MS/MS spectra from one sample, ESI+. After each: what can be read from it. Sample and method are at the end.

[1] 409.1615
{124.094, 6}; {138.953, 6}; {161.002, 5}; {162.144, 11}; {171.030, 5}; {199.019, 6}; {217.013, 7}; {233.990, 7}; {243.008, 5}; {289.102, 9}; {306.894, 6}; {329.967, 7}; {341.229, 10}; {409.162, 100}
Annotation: Composition C22H26NaO6+; not identified further. Another ion of the same compound would help confirm this. RT 7.4 min.

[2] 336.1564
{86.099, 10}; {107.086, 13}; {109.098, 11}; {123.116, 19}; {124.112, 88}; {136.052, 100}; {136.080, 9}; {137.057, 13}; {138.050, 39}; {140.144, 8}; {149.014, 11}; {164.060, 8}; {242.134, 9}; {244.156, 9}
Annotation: Tentative composition C19H23NNaO3+. RT 7.7 min.
Structure candidates for C19H23NO3 [M+Na]+, most likely first: Mavoglurant, COC(=O)N1CCC2C1CCCC2(O)C#Cc1cccc(C)c1 (0.25); not listed (0.75)
Peak formulas, by exact mass: 107.086: C8H11+; 123.116: C9H15+; 124.112: C8H14N+; 136.052: C8H8O2+•; 140.144: C9H18N+

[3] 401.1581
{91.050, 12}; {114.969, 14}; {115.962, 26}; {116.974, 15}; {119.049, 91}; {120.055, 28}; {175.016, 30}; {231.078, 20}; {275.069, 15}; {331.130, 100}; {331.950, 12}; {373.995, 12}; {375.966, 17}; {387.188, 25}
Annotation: Tentative composition C22H25O7+. A better scan would help confirm this. Some main peaks are unassigned, so the spectrum may be mixed. RT 7.8 min.

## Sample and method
Sample origin: Solanum tuberosum
Instrument: maXis Impact
Treatment: raw (unprocessed)
Method: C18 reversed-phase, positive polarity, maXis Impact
Material: potato tuber
Strain: Mountain Rose
Flesh color: Red
Data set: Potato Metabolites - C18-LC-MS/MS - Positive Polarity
Keywords: Potato metabolites
